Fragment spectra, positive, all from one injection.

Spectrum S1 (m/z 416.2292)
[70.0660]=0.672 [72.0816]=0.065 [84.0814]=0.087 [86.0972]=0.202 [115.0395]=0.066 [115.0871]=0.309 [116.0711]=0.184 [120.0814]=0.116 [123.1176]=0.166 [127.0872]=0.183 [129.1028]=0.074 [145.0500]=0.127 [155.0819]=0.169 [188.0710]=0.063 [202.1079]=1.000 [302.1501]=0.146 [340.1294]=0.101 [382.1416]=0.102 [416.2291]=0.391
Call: Low-mass fragments fit 155.0819 C7H11N2O2+, 145.0500 C6H9O4+, 129.1028 C6H13N2O+, 127.0872 C6H11N2O+, 123.1176 C9H15+, 120.0814 C8H10N+, 116.0711 C5H10NO2+, 115.0871 C5H11N2O+, 115.0395 C5H7O3+, 86.0972 C5H12N+, 84.0814 C5H10N+. Eluted at 5.8 min.

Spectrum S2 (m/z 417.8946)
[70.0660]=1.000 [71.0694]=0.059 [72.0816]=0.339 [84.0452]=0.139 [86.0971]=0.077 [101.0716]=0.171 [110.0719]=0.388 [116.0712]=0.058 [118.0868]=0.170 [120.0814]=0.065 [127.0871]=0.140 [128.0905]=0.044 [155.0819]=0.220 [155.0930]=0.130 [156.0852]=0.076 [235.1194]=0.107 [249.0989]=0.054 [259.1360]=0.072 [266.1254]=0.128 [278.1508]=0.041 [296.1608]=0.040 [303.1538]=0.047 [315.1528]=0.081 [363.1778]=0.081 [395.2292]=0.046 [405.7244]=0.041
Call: Low-mass fragments fit 155.0930 C6H11N4O+, 155.0819 C7H11N2O2+, 127.0871 C6H11N2O+, 120.0814 C8H10N+, 118.0868 C5H12NO2+, 116.0712 C5H10NO2+, 110.0719 C5H8N3+, 101.0716 C4H9N2O+, 86.0971 C5H12N+, 84.0452 C4H6NO+. Eluted at 5.8 min.

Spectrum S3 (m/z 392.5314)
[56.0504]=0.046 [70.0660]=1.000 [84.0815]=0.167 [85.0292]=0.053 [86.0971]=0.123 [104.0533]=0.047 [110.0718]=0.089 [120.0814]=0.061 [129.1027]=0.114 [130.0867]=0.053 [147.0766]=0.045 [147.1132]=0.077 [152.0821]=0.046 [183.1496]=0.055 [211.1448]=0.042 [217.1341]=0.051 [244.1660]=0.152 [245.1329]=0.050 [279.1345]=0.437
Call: Low-mass fragments fit 147.1132 C6H15N2O2+, 130.0867 C6H12NO2+, 129.1027 C6H13N2O+, 120.0814 C8H10N+, 110.0718 C5H8N3+, 86.0971 C5H12N+, 85.0292 C4H5O2+, 84.0815 C5H10N+. Eluted at 5.8 min.

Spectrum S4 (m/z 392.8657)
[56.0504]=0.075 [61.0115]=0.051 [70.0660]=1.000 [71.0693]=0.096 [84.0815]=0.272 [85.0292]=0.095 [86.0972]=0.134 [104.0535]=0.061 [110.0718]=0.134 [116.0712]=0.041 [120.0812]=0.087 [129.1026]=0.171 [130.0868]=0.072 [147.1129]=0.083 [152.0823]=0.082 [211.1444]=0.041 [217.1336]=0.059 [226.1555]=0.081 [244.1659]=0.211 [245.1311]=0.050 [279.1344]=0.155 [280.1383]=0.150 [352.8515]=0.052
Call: Low-mass fragments fit 152.0823 C7H10N3O+, 147.1129 C6H15N2O2+, 130.0868 C6H12NO2+, 129.1026 C6H13N2O+, 120.0812 C8H10N+, 110.0718 C5H8N3+, 86.0972 C5H12N+, 85.0292 C4H5O2+, 84.0815 C5H10N+. Eluted at 5.8 min.

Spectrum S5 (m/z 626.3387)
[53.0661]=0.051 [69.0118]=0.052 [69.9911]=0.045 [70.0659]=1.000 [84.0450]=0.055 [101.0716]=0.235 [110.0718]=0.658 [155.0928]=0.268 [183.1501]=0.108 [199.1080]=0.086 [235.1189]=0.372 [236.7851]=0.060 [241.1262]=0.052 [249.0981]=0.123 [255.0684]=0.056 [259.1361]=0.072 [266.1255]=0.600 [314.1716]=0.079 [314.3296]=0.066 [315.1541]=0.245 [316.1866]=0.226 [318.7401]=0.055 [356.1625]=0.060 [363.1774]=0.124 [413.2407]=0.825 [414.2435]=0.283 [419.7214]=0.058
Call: Low-mass fragments fit 155.0928 C6H11N4O+, 110.0718 C5H8N3+, 101.0716 C4H9N2O+, 84.0450 C4H6NO+. Eluted at 5.9 min.

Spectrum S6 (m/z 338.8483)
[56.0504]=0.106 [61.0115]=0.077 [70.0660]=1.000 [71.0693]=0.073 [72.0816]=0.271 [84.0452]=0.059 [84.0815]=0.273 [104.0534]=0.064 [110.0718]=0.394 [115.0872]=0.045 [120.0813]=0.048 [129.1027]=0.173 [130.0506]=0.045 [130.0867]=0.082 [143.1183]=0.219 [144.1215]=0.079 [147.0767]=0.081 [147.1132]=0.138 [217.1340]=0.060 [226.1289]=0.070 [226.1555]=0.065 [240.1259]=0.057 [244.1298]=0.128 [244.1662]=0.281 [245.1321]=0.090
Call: Low-mass fragments fit 130.0867 C6H12NO2+, 129.1027 C6H13N2O+, 110.0718 C5H8N3+, 84.0815 C5H10N+, 84.0452 C4H6NO+. Eluted at 5.9 min.

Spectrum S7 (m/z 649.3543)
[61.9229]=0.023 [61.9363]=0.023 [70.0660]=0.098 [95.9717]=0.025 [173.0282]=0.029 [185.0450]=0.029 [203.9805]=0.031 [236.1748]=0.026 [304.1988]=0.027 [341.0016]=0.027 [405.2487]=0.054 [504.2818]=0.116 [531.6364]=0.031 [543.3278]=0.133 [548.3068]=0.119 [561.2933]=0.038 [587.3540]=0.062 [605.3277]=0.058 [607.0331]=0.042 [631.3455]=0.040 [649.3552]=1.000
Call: [M+Na]+ of C29H50N6O9; a weak lead is CCC(C)C(NC(=O)C1CCCN1C(=O)C(N)C(C)C)C(=O)NC(C(=O)N1CCCC1C(=O)NC(C(=O)O)C(C)O)C(C)O or something close to it. Likely class: Polypeptides. This scan alone may not settle the call. Confidence 0.51. Eluted at 6.0 min.
Annotated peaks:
  649.3552 precursor
  631.3455 C29H48N6NaO8+ (loss of H2O)
  605.3277 C27H46N6NaO8+ (loss of C2H4O)
  587.3540 C28H48N6NaO6+ (loss of CH2O3)
  548.3068 C25H43N5NaO7+
  504.2818 C23H39N5NaO6+
  304.1988 C12H26N5O4+
  236.1748 C11H23N3NaO+
  70.0660 C4H8N+
Structure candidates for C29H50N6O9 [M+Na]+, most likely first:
  CCC(C)C(NC(=O)C1CCCN1C(=O)C(N)C(C)C)C(=O)NC(C(=O)N1CCCC1C(=O)NC(C(=O)O)C(C)O)C(C)O (0.17)
  none of these (0.83)

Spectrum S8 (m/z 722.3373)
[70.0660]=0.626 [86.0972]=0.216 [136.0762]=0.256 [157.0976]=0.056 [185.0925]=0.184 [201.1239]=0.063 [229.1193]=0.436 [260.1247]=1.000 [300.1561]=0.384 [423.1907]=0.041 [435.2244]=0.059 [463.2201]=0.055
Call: Low-mass fragments fit 157.0976 C7H13N2O2+, 136.0762 C8H10NO+, 86.0972 C5H12N+. Eluted at 6.0 min.

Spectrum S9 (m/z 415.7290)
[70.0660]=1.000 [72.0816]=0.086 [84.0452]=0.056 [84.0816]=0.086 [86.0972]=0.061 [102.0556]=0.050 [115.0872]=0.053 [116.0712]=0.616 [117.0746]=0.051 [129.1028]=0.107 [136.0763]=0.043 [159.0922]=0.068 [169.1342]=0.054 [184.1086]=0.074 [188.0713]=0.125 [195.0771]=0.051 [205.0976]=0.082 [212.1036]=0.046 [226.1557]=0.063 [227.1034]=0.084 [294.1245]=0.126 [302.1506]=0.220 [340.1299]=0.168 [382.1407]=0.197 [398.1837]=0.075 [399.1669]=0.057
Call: Low-mass fragments fit 169.1342 C9H17N2O+, 159.0922 C10H11N2+, 129.1028 C6H13N2O+, 116.0712 C5H10NO2+, 115.0872 C5H11N2O+, 86.0972 C5H12N+, 84.0816 C5H10N+, 84.0452 C4H6NO+. Eluted at 6.0 min.

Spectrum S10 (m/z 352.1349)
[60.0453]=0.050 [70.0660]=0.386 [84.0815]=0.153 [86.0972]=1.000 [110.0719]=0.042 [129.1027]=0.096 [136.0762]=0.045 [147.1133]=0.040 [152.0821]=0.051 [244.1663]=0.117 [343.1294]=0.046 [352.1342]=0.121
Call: Low-mass fragments fit 152.0821 C7H10N3O+, 129.1027 C6H13N2O+, 86.0972 C5H12N+, 84.0815 C5H10N+. Eluted at 6.0 min.

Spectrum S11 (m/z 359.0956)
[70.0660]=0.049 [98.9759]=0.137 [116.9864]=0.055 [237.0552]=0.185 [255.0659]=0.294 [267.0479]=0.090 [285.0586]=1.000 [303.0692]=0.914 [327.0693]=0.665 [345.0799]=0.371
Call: Candidate ion formulas, none certain: C19H19O5S+ (76% of fragment height). If C19H19O5S+: peaks explained: 345.0799 C18H17O5S+, 327.0693 C18H15O4S+, 303.0692 C16H15O4S+, 285.0586 C16H13O3S+, 267.0479 C16H11O2S+, 255.0659 C15H11O4+, 237.0552 C15H9O3+, 98.9759 H3O4S+. Precursor loses CH4O to 327.0693. Eluted at 6.0 min.

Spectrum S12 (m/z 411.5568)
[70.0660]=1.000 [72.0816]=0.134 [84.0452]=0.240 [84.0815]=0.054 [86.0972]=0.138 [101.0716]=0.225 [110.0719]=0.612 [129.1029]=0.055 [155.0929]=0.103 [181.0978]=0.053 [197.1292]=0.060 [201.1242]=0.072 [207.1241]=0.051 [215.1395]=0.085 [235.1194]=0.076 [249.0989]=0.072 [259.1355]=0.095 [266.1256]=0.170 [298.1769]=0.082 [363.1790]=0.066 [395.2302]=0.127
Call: Low-mass fragments fit 155.0929 C6H11N4O+, 129.1029 C6H13N2O+, 110.0719 C5H8N3+, 101.0716 C4H9N2O+, 86.0972 C5H12N+, 84.0815 C5H10N+, 84.0452 C4H6NO+. Eluted at 6.1 min.

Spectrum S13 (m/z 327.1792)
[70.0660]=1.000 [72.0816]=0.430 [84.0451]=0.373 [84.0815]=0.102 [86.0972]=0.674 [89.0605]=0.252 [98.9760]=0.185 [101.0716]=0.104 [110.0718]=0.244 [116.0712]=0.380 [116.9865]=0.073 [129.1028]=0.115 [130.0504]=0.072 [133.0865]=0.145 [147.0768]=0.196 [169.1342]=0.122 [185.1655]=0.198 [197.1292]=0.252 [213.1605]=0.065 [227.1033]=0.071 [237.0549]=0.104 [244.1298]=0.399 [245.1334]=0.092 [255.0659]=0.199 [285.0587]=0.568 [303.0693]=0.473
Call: Low-mass fragments fit 169.1342 C9H17N2O+, 147.0768 C5H11N2O3+, 133.0865 C6H13O3+, 129.1028 C6H13N2O+, 116.0712 C5H10NO2+, 110.0718 C5H8N3+, 101.0716 C4H9N2O+, 89.0605 C4H9O2+, 86.0972 C5H12N+, 84.0815 C5H10N+, 84.0451 C4H6NO+. Eluted at 6.1 min.

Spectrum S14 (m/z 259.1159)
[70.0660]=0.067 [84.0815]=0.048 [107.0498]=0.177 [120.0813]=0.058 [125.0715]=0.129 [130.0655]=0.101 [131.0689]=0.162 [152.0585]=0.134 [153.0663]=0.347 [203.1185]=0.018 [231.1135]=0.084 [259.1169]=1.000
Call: Candidate ion formulas, none certain: C8H15N6O4+ (64% of fragment height). Low-mass fragments fit 153.0663 C7H9N2O2+, 130.0655 C9H8N+, 125.0715 C6H9N2O+, 120.0813 C8H10N+, 107.0498 C7H7O+, 84.0815 C5H10N+. Eluted at 6.1 min.

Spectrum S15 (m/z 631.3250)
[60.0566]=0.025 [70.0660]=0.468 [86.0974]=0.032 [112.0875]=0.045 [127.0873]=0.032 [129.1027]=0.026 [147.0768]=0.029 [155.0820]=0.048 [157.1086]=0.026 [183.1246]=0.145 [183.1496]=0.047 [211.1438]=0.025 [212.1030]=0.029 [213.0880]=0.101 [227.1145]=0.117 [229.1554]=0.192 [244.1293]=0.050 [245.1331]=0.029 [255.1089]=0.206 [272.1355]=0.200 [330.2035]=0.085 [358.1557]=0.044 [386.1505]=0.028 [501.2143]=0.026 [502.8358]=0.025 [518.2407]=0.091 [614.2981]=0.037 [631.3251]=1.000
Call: Ion C26H47N8O8S+, likely [M+H]+ of C26H46N8O8S; structure open. Confidence 0.90. Eluted at 6.1 min.
Annotated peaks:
  631.3251 precursor
  614.2981 C26H44N7O8S+ (loss of NH3)
  518.2407 C20H36N7O7S+
  501.2143 C20H33N6O7S+
  386.1505 C15H24N5O5S+
  358.1557 C14H24N5O4S+
  330.2035 C15H28N3O5+
  229.1554 C11H21N2O3+
  227.1145 C9H15N4O3+
  212.1030 C9H14N3O3+
  183.1496 C10H19N2O+
  183.1246 C8H15N4O+
  157.1086 C6H13N4O+
  155.0820 C7H11N2O2+
  147.0768 C5H11N2O3+
  129.1027 C6H13N2O+
  127.0873 C6H11N2O+
  112.0875 C5H10N3+
  86.0974 C5H12N+
  70.0660 C4H8N+
Structure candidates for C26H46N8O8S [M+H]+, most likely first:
  CSCCC(NC(=O)C(CC(=O)O)NC(=O)C(N)CCCNC(=N)N)C(=O)N1CCCC1C(=O)NC(CC(C)C)C(=O)O (in silico) (0.11)
  none of these (0.89)

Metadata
Sample origin: Yokenella regensburgei
Acquired on: Q Exactive
Preparation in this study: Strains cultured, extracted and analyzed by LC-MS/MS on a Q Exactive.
Run details: strain: BAC068
Title: Tiny Earth JGI strains Batch 1
Accession: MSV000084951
